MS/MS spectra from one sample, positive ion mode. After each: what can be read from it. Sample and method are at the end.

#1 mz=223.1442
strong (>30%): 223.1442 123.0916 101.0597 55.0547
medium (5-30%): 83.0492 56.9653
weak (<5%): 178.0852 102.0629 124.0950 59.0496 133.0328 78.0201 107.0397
Tentative composition C12H19N2O2+.

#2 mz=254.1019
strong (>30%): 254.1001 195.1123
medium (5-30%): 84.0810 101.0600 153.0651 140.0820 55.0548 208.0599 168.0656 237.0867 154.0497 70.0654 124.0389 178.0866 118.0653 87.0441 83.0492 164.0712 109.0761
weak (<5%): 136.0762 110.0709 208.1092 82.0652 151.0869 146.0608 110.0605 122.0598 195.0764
Neutral losses: C2H6O to 208.0599, C5H8O4 to 122.0598. Low-mass fragments fit 101.0600 C5H9O2+, 84.0810 C5H10N+, 55.0548 C4H7+. No confident formula. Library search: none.

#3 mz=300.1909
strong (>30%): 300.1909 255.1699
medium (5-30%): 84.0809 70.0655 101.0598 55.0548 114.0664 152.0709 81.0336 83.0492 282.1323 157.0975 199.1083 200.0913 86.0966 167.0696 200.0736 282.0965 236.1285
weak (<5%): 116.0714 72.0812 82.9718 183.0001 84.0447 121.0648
Neutral losses: CH3NO to 255.1699. Low-mass fragments fit 101.0598 C5H9O2+, 84.0809 C5H10N+, 70.0655 C4H8N+. Ranked ion formulas (unconfirmed): C14H26N3O4+ (85% of fragment height). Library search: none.

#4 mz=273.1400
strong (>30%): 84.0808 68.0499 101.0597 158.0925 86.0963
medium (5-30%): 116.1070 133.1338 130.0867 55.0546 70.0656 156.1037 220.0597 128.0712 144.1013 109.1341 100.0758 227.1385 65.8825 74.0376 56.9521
Low-mass fragments fit 158.0925 C6H12N3O2+, 84.0808 C5H10N+, 68.0499 C4H6N+. No confident formula. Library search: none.

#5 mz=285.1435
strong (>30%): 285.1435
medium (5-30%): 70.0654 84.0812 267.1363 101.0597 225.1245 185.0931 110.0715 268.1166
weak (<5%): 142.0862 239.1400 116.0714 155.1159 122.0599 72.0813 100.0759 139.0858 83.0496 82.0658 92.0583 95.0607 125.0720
Neutral losses: NH3 to 268.1166, C6H10O4 to 139.0858. Likely formula C13H20N2O5 ([M+H]+, ion C13H21N2O5+).

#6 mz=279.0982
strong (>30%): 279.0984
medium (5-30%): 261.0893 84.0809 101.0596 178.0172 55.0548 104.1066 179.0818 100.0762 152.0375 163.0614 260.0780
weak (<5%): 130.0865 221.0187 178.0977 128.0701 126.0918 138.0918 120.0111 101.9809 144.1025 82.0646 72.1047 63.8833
Low-mass fragments fit 101.0596 C5H9O2+, 84.0809 C5H10N+, 55.0548 C4H7+. No confident formula. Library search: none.

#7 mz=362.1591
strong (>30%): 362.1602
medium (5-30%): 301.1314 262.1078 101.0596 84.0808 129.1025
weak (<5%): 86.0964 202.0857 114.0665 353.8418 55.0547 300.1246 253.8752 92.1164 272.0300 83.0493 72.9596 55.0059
Low-mass fragments fit 129.1025 C6H13N2O+, 101.0596 C5H9O2+, 84.0808 C5H10N+. No confident formula. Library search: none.

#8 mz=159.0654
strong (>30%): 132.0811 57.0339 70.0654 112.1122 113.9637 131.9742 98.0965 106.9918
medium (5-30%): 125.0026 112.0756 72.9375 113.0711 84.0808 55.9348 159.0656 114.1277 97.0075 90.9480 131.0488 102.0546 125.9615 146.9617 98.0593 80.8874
Low-mass fragments fit 113.0711 C5H9N2O+, 102.0546 C4H8NO2+, 57.0339 C3H5O+. No confident formula. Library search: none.

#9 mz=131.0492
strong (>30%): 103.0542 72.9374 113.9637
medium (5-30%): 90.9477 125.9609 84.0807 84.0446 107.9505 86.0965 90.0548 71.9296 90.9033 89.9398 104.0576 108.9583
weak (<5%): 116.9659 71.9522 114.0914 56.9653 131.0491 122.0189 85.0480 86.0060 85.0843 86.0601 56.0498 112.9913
Neutral losses: CO to 103.0542. Low-mass fragments fit 103.0542 C8H7+, 84.0807 C5H10N+. No confident formula. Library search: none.

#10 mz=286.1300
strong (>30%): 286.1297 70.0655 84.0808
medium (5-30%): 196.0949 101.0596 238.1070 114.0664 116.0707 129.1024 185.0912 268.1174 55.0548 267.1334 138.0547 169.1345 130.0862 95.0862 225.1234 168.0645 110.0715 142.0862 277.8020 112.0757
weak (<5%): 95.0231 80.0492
Low-mass fragments fit 101.0596 C5H9O2+, 84.0808 C5H10N+, 70.0655 C4H8N+. Ranked ion formulas (unconfirmed): C14H16N5O2+ (78% of fragment height). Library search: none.

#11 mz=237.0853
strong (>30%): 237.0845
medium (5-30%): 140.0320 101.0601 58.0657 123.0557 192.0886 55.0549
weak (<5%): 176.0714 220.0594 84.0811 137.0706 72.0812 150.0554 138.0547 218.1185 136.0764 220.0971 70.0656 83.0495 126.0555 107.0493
Neutral losses: NH3 to 220.0594. Tentative composition C9H14N2NaO4+. The call may need more than this one scan.

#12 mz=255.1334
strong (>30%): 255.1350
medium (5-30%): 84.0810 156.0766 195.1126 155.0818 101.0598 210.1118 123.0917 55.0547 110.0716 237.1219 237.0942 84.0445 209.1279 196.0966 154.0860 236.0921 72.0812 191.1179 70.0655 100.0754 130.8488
Neutral losses: H2O to 237.1219, CH3NO to 210.1118, C2H4O2 to 195.1126, C5H8O4 to 123.0917. Likely formula C12H18N2O4 ([M+H]+, ion C12H19N2O4+).

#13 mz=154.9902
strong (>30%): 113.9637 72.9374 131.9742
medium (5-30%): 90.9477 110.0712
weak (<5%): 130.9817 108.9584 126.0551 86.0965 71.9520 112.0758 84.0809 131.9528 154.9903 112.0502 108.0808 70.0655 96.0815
Reads as inorganic or metal-containing ion.

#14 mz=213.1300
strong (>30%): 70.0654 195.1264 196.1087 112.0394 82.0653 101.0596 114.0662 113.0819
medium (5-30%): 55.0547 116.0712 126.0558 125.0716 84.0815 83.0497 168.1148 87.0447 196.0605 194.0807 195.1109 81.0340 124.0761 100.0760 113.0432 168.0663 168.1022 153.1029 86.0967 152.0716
Low-mass fragments fit 83.0497 C5H7O+, 81.0340 C5H5O+, 55.0547 C4H7+. No confident formula. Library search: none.

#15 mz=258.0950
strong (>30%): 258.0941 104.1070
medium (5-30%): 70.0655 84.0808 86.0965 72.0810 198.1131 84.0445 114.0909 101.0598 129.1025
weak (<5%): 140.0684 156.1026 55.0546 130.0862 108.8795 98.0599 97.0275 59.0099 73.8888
Low-mass fragments fit 104.1070 C5H14NO+, 84.0808 C5H10N+, 70.0655 C4H8N+. Ranked ion formulas (unconfirmed): C15H16NOS+ (59% of fragment height). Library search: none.

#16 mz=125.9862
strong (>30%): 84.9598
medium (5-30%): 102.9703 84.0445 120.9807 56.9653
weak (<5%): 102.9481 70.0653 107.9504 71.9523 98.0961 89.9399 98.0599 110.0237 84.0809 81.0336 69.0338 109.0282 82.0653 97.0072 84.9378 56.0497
Likely calcium adduct ion: CaC3H4NO2+.

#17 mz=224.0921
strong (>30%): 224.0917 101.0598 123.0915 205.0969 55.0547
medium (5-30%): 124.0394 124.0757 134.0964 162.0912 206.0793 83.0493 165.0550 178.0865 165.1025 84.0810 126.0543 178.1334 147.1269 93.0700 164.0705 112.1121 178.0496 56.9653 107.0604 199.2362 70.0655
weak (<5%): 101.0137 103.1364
Neutral losses: CH2O2 to 178.0865. Fragments: 124.0757 C7H10NO+, 124.0394 C6H6NO2+, 101.0598 C5H9O2+, 55.0547 C4H7+. Tentative composition C11H14NO4+.

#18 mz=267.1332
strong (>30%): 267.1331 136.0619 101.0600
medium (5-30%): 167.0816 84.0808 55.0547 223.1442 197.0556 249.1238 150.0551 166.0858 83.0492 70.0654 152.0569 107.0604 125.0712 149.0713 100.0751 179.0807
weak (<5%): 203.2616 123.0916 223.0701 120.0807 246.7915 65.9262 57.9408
Neutral losses: H2O to 249.1238, CO2 to 223.1442. The ion is C13H19N2O4+. Another ion of the same compound would help confirm this.

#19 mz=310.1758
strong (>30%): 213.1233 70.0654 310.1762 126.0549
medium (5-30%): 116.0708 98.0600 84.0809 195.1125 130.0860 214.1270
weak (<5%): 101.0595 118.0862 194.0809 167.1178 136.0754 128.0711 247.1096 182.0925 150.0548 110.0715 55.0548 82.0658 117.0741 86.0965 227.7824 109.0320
Main product ions: 213.1233 C10H17N2O3+, 126.0549 C6H8NO2+, 70.0654 C4H8N+. Likely Pro-Pro-Pro, O=C(O)C1CCCN1C(=O)C1CCCN1C(=O)C1CCCN1 or a close isomer (C15H23N3O4, [M+H]+). Likely class: Polypeptides.
Structure candidates for C15H23N3O4 [M+H]+, most likely first: Pro-Pro-Pro, O=C(O)C1CCCN1C(=O)C1CCCN1C(=O)C1CCCN1: 78%; not listed: 22%

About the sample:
Organism: Rattus
Acquired on: Q Exactive
Preparation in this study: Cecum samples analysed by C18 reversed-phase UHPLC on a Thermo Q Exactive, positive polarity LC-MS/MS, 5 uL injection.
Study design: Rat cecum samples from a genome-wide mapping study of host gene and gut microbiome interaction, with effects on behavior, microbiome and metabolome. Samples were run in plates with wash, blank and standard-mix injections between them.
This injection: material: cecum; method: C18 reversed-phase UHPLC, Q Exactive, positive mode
Study: SEED - Rat Cecum
Accession: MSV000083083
